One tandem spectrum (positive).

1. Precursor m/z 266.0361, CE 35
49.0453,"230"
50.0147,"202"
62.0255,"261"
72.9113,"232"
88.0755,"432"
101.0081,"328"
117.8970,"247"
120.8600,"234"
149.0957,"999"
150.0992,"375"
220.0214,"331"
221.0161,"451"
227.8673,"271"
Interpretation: Unknown. Elutes at 588 s.

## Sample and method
Source: Homo sapiens
Mass spectrometer: Thermo Orbitrap Fusion Lumos Tribrid
Clinical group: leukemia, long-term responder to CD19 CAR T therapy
Material: bone marrow serum
Time: day 28 after CAR T infusion
Treatment: CD19 CAR T cell therapy
Method: HILIC positive
Run details: sample source: Bone marrow serum
Study: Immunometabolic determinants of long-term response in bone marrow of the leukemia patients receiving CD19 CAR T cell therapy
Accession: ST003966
